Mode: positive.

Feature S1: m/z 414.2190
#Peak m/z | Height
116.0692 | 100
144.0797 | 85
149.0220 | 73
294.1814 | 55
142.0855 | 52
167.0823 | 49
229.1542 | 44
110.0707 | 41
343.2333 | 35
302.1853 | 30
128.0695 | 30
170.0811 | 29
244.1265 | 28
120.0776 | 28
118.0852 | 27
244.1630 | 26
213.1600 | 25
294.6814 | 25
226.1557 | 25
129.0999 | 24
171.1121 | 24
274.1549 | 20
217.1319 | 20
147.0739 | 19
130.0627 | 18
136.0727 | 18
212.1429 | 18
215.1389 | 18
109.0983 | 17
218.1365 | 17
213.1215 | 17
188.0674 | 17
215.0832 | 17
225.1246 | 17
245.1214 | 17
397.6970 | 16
Fragments with one fitting formula: 147.0739 C5H11N2O3+, 118.0852 C5H12NO2+, 116.0692 C5H10NO2+. No formula scored well. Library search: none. Retention time: 5.7 min.

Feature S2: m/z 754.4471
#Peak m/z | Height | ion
360.1915 | 100 | 
296.1971 | 30 | 
197.1281 | 25 | C10H17N2O2+
263.1388 | 23 | 
754.4494 | 22 | precursor
361.1949 | 21 | 
395.2645 | 13 | 
169.1332 | 9 | C9H17N2O+
297.1992 | 5 | 
367.2699 | 5 | 
492.3163 | 4 | 
Ion C39H60N7O8+, likely [M+H]+ of C39H59N7O8; structure open. Retention time: 5.9 min.
Structure candidates for C39H59N7O8 [M+H]+, most likely first: CC(C)C(N)C(=O)N1CCCC1C(=O)NC(C(=O)NC(C(=O)N1CCCC1C(=O)N1CCCC1C(=O)NC(Cc1ccccc1)C(=O)O)C(C)C)C(C)C (in silico): 12%; not listed: 88%

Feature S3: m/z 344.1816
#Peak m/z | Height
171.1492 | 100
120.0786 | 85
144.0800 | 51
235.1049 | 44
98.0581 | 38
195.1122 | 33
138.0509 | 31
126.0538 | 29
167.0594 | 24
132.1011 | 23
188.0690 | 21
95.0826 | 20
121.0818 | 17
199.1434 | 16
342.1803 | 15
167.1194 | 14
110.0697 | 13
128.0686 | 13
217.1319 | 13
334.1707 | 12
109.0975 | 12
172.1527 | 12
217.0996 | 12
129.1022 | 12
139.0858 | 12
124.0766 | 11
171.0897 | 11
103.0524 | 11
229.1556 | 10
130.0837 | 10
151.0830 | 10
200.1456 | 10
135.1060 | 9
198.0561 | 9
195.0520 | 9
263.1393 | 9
Fragments with one fitting formula: 144.0800 C10H10N+. No formula scored well. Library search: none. Retention time: 6.0 min.

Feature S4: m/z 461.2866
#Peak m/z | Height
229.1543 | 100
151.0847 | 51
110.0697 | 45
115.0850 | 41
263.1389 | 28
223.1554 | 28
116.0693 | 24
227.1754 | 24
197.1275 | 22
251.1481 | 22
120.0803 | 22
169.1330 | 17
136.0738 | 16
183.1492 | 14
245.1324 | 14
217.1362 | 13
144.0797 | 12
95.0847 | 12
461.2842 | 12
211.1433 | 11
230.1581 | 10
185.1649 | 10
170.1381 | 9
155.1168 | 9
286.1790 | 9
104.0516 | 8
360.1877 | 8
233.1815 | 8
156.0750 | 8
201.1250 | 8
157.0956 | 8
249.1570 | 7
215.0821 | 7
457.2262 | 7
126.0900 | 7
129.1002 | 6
Fragments with one fitting formula: 120.0803 C8H10N+, 116.0693 C5H10NO2+, 115.0850 C5H11N2O+. Possible markers: 120.0803 (phenylalanine immonium). No formula scored well. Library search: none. Retention time: 5.6 min.

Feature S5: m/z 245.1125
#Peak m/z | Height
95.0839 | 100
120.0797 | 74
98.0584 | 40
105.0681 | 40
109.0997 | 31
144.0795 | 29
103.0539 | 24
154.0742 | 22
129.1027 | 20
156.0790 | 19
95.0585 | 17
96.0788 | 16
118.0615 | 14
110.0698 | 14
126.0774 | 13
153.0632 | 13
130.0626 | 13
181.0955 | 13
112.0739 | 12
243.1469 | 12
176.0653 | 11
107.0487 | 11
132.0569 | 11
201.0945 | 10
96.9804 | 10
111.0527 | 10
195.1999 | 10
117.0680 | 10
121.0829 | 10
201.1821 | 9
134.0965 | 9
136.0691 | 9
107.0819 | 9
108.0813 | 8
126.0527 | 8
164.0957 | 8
Precursor loses CH2O2 + H2O to 181.0955. Fragments with one fitting formula: 129.1027 C6H13N2O+, 108.0813 C7H10N+, 103.0539 C8H7+. Formula candidates: C10H17N2O5+, score 0.38. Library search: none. Retention time: 5.7 min.

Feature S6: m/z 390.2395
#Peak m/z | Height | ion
188.1429 | 100 | C13H18N+
277.1541 | 61 | 
132.0796 | 57 | C9H10N+
120.0789 | 37 | C8H10N+
273.1593 | 21 | C16H21N2O2+
231.1487 | 18 | C14H19N2O+
245.1641 | 17 | C15H21N2O+
390.2388 | 12 | precursor
189.1454 | 12 | 
278.1601 | 12 | 
116.0695 | 8 | C5H10NO2+
144.0791 | 8 | C10H10N+
105.0677 | 7 | C8H9+
133.0828 | 7 | 
98.0945 | 5 | C6H12N+
128.0713 | 4 | C6H10NO2+
159.1039 | 4 | 
246.1684 | 4 | 
Tentative composition C21H32N3O4+. Retention time: 6.3 min.

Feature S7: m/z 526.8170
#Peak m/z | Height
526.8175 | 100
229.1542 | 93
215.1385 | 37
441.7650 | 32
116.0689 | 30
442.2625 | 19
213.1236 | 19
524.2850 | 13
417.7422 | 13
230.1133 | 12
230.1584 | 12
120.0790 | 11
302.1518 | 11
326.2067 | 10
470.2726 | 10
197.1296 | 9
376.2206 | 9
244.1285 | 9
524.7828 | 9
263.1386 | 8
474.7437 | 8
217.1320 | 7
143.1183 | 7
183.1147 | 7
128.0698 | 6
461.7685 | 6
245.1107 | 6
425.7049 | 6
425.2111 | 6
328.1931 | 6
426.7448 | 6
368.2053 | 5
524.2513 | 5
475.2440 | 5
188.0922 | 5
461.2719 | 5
Fragments with one fitting formula: 143.1183 C7H15N2O+, 116.0689 C5H10NO2+. No formula scored well. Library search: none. Retention time: 5.8 min.

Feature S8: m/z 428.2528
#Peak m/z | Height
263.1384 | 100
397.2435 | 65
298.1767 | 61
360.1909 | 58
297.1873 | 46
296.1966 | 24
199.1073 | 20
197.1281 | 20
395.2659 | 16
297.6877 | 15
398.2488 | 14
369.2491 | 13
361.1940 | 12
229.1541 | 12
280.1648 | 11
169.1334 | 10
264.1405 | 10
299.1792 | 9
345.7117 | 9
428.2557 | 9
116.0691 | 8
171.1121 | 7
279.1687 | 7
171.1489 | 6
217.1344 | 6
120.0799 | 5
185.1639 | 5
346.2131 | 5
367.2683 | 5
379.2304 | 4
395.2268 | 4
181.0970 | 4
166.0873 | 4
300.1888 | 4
Precursor loses C5H8 to 360.1909. Fragments with one fitting formula: 116.0691 C5H10NO2+. No formula scored well. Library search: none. Retention time: 5.9 min.

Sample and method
Organism: Xenorhabdus
Mass spectrometer: impact
Study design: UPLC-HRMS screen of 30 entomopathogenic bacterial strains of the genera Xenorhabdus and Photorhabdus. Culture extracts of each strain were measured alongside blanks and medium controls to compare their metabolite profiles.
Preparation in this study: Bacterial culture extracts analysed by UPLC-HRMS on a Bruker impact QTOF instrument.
Study: Xenorhabdus Photorhabdus GoetheUni
